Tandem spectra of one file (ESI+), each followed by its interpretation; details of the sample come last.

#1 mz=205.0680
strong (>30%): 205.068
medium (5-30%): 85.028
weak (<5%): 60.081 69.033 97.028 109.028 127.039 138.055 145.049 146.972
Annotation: Likely Mannitol, OCC(O)C(O)C(O)C(O)CO or a close isomer (C6H14O6, [M+Na]+). It comes off at 17 s.
Structure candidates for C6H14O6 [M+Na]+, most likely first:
Mannitol, OCC(O)C(O)C(O)C(O)CO 88%
none of these 12%
Peaks:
205.068: C6H14NaO6+ (precursor)
145.049: C6H9O4+ (H5NaO2 lost)
127.039: C6H7O3+ (H7NaO3 lost)
109.028: C6H5O2+ (H9NaO4 lost)
97.028: C5H5O2+
85.028: C4H5O2+
69.033: C4H5O+

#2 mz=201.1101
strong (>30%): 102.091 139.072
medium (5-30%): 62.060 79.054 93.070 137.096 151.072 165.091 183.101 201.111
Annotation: Tentative composition C6H13N6O2+. It comes off at 17 s.
Peaks:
201.111: C6H13N6O2+ (precursor)
62.060: C2H8NO+

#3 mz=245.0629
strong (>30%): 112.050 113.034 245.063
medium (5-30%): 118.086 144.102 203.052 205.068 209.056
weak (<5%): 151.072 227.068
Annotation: Tentative composition C8H14NaO7+. Another ion of the same compound would help confirm this. It comes off at 18 s.

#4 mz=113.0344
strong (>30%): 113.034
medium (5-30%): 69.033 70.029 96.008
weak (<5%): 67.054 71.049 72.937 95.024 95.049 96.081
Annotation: Likely Uracil, O=c1cc[nH]c(=O)[nH]1 (C4H4N2O2, [M+H]+). It comes off at 18 s.
Structure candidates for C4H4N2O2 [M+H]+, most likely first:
Uracil, O=c1cc[nH]c(=O)[nH]1 77%
none of these 23%
Peaks:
113.034: C4H5N2O2+ (precursor)
96.008: C4H2NO2+ (NH3 lost)
95.024: C4H3N2O+ (H2O lost)
70.029: C3H4NO+ (HNCO lost)

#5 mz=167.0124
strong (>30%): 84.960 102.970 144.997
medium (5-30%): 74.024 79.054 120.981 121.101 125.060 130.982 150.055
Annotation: Likely inorganic or metal-containing ion. A better scan would help confirm this. It comes off at 19 s.

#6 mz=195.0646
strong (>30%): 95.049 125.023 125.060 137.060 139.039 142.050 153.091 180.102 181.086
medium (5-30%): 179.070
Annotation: Ion C10H11O4+, likely [M+H]+ of C10H10O4; structure open. It comes off at 20 s.
Peaks:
139.039: C7H7O3+ (C3H4O lost)
137.060: C8H9O2+ (C2H2O2 lost)
125.060: C7H9O2+ (C3H2O2 lost)
125.023: C6H5O3+ (C4H6O lost)
95.049: C6H7O+

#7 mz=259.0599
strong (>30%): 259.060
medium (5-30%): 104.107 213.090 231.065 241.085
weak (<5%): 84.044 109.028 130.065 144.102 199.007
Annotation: Mass differences fit CO to 231.065. By mass alone: 109.028 C6H5O2+, 104.107 C5H14NO+, 84.044 C4H6NO+. It comes off at 21 s.

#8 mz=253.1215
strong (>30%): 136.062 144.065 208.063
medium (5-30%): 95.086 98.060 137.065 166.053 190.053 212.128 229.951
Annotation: Mass differences fit C2H7N to 208.063. By mass alone: 136.062 C5H6N5+, 95.086 C7H11+. It comes off at 21 s.

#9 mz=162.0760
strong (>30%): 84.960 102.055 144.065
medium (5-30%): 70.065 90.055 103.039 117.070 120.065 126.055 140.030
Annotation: Ion C6H12NO4+, likely [M+H]+ of C6H11NO4; structure open. It comes off at 22 s.
Peaks:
144.065: C6H10NO3+ (H2O lost)
126.055: C6H8NO2+ (2 H2O lost)
120.065: C4H10NO3+ (C2H2O lost)
103.039: C4H7O3+ (C2H5NO lost)
102.055: C4H8NO2+ (C2H4O2 lost)
90.055: C3H8NO2+ (C3H4O2 lost)
70.065: C4H8N+ (C2H4O4 lost)

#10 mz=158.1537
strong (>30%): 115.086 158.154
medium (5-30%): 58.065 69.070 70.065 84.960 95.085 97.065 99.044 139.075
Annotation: Tentative composition C9H20NO+. It comes off at 22 s.

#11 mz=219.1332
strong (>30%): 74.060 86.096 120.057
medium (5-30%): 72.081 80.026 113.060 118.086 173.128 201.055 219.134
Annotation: Ion C9H19N2O4+, likely [M+H]+ of C9H18N2O4; structure open. Class: Carboxylic acids and derivatives. A better scan would help confirm this. It comes off at 22 s.
Peaks:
219.134: C9H19N2O4+ (precursor)
173.128: C8H17N2O2+ (CH2O2 lost)
120.057: C8H8O+•
118.086: C5H12NO2+
113.060: C6H9O2+
86.096: C5H12N+
80.026: C5H4O+•
74.060: C3H8NO+
72.081: C4H10N+

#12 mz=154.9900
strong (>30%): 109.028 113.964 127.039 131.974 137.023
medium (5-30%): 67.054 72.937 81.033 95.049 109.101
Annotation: Reads as iron adduct ion (FeC4H7N2O+). It comes off at 22 s.

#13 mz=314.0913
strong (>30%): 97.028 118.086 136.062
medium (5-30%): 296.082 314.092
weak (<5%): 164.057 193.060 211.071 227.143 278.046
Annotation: [M+H]+ of C11H15N5O4S; a weak lead is 5'-Deoxy-5'-(methylsulfinyl)adenosine, C[S+]([O-])CC1OC(n2cnc3c(N)ncnc32)C(O)C1O or something close to it. Class: 5'-deoxyribonucleosides. It comes off at 24 s.
Structure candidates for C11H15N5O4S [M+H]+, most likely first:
5'-Deoxy-5'-(methylsulfinyl)adenosine, C[S+]([O-])CC1OC(n2cnc3c(N)ncnc32)C(O)C1O 24%
none of these 76%
Peaks:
314.092: C11H16N5O4S+ (precursor)
296.082: C11H14N5O3S+ (H2O lost)
164.057: C6H6N5O+
136.062: C5H6N5+
118.086: C5H12NO2+
97.028: C5H5O2+

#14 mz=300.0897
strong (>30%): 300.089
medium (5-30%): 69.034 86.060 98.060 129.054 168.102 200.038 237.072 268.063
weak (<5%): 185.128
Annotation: Candidate ion formulas, none certain: C13H18NO5S+, score 0.87. If right, neutral C13H17NO5S, [M+H]+. Under C13H18NO5S+: main product ions: 268.063 C12H14NO4S+, 200.038 C8H10NO3S+, 168.102 C9H14NO2+, 129.054 C6H9O3+, 98.060 C5H8NO+, 86.060 C4H8NO+, 69.034 C4H5O+. Mass differences fit CH4O to 268.063. It comes off at 24 s.

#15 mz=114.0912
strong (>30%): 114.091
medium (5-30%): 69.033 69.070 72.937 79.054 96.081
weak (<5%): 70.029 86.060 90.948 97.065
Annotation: The ion is C6H12NO+. It comes off at 24 s.
Structure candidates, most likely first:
Aminocaproic acid, NCCCCCC(=O)O as [M+H-H2O]+ 30%
Caprolactam, OC1=NCCCCC1 as [M+H]+ 18%
5-amino-3-methylpentanoic acid, CC(CCN)CC(=O)O as [M+H-H2O]+ 4%
none of these 48%
Peaks:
114.091: C6H12NO+ (precursor)
97.065: C6H9O+ (NH3 lost)
96.081: C6H10N+ (H2O lost)
86.060: C4H8NO+ (C2H4 lost)
79.054: C6H7+ (H2O + NH3 lost)
70.029: C3H4NO+ (C3H8 lost)
69.070: C5H9+ (CH3NO lost)
69.033: C4H5O+ (C2H7N lost)

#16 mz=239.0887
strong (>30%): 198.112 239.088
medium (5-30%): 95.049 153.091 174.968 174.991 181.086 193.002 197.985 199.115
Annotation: Tentative composition C10H16NaO5+. Another ion of the same compound would help confirm this. Some main peaks are unassigned, so the spectrum may be mixed. It comes off at 26 s.

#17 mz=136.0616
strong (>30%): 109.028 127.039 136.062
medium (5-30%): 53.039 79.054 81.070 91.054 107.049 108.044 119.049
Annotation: Tentative composition C5H6N5+. It comes off at 26 s.

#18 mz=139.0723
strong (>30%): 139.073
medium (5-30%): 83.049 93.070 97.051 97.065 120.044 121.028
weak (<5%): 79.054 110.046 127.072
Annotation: The ion is C4H7N6+. A better scan would help confirm this. It comes off at 27 s.

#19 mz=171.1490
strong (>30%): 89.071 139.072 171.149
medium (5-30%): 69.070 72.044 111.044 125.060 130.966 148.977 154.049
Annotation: The ion is C9H19N2O+. A better scan would help confirm this. It comes off at 28 s.

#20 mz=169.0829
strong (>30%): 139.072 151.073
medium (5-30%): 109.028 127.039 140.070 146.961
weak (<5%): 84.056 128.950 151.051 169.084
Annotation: Tentative composition C5H9N6O+. Another ion of the same compound would help confirm this. It comes off at 28 s.
Peaks:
169.084: C5H9N6O+ (precursor)
84.056: C3H6N3+ (C2H3N3O lost)

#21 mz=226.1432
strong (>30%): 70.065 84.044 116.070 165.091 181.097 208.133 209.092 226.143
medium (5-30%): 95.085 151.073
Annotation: Ion C12H20NO3+, likely [M+H]+ of C12H19NO3; structure open. A better scan would help confirm this. It comes off at 29 s.
Peaks:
226.143: C12H20NO3+ (precursor)
208.133: C12H18NO2+ (H2O lost)
165.091: C10H13O2+ (C2H7NO lost)
116.070: C5H10NO2+
95.085: C7H11+
84.044: C4H6NO+
70.065: C4H8N+

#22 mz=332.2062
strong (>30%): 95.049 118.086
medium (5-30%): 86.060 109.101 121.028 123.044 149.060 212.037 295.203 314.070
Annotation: Tentative composition C16H30NO6+. A better scan would help confirm this. It comes off at 29 s.
Peaks:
149.060: C9H9O2+
123.044: C7H7O2+
121.028: C7H5O2+
118.086: C5H12NO2+
109.101: C8H13+
95.049: C6H7O+
86.060: C4H8NO+

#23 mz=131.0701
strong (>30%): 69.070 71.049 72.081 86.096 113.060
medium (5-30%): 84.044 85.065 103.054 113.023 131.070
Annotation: Mass differences fit H2O to 113.060, C2H4O2 to 71.049. By mass alone: 113.060 C6H9O2+, 85.065 C5H9O+, 84.044 C4H6NO+, 71.049 C4H7O+, 69.070 C5H9+. It comes off at 30 s.

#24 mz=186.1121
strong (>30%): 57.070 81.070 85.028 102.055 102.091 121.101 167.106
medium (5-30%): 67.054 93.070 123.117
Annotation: Ion C9H16NO3+, likely [M+H]+ of C9H15NO3; structure open. A better scan would help confirm this. It comes off at 31 s.
Peaks:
102.091: C5H12NO+ (C4H4O2 lost)
102.055: C4H8NO2+ (C5H8O lost)
93.070: C7H9+ (C2H7NO3 lost)
85.028: C4H5O2+
81.070: C6H9+
67.054: C5H7+
57.070: C4H9+

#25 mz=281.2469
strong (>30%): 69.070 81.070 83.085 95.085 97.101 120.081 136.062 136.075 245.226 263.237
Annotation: Mass differences fit H2O to 263.237, 2 H2O to 245.226. By mass alone: 97.101 C7H13+, 95.085 C7H11+, 83.085 C6H11+, 81.070 C6H9+, 69.070 C5H9+. It comes off at 31 s.

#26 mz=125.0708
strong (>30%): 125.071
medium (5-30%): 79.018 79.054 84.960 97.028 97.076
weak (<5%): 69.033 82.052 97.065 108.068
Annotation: Ion C6H9N2O+, likely [M+H]+ of C6H8N2O; structure open. It comes off at 32 s.
Peaks:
125.071: C6H9N2O+ (precursor)
108.068: C6H8N2+•
97.076: C5H9N2+ (CO lost)
79.018: C5H3O+ (CH6N2 lost)
69.033: C4H5O+ (C2H4N2 lost)

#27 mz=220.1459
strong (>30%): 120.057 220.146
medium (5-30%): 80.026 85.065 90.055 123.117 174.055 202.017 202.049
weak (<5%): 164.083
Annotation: Ion C11H23ClNO+, likely [M+H]+ of C11H22ClNO; structure open. It comes off at 33 s.
Structure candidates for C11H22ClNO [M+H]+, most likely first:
CC1(C)CC(O)CC(C)(C)N1CCCl (in silico) 21%
none of these 79%
Peaks:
220.146: C11H23ClNO+ (precursor)
164.083: C7H15ClNO+ (C4H8 lost)
123.117: C9H15+ (C2H8ClNO lost)
120.057: C5H11ClN+
85.065: C5H9O+
80.026: C2H7ClN+

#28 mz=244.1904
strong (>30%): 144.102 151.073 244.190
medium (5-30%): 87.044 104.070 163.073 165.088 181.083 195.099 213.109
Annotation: Ion C13H26NO3+, likely [M+H]+ of C13H25NO3; structure open. It comes off at 33 s.

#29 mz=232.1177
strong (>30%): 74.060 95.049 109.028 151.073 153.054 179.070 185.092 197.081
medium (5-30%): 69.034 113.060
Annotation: The ion is C10H18NO5+. It comes off at 34 s.
Peaks:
197.081: C10H13O4+ (H2O + NH3 lost)
179.070: C10H11O3+ (2 H2O + NH3 lost)
153.054: C8H9O3+ (C2H9NO2 lost)
113.060: C6H9O2+
109.028: C6H5O2+
95.049: C6H7O+
69.034: C4H5O+

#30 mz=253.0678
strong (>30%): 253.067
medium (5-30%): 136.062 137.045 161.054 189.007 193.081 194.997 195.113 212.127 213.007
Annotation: By mass alone: 136.062 C5H6N5+. It comes off at 35 s.

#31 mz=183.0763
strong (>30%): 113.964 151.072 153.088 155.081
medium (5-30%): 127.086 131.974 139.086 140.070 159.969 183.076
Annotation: [M+H-H2O]+ of C8H12N2O4; a weak lead is 4-(3-methyl-2,5-dioxoimidazolidin-1-yl)butanoic acid, CN1CC(=O)N(CCCC(=O)O)C1=O or something close to it. It comes off at 35 s.

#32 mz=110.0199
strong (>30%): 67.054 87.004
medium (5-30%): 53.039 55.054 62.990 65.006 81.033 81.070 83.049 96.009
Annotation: No annotation. It comes off at 35 s.

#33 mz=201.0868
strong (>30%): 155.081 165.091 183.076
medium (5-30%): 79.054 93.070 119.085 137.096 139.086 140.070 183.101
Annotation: Ion C8H13N2O4+, likely [M+H]+ of C8H12N2O4; structure open. It comes off at 36 s.
Peaks:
183.076: C8H11N2O3+ (H2O lost)
155.081: C7H11N2O2+ (CH2O2 lost)
140.070: C7H10NO2+ (CH3NO2 lost)
139.086: C7H11N2O+ (CH2O3 lost)
93.070: C7H9+
79.054: C6H7+

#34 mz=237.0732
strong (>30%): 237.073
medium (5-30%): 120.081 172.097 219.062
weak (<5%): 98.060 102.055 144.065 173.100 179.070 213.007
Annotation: Mass differences fit H2O to 219.062. By mass alone: 144.065 C6H10NO3+, 102.055 C4H8NO2+, 98.060 C5H8NO+. It comes off at 36 s.

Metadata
Species: Alternaria
Acquired on: Q Exactive
Method: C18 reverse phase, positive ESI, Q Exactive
Time: 3 weeks
Extract: ethyl acetate
Material: fungal culture extract
Title: Chemical and Genetic Fungal Diversity
MassIVE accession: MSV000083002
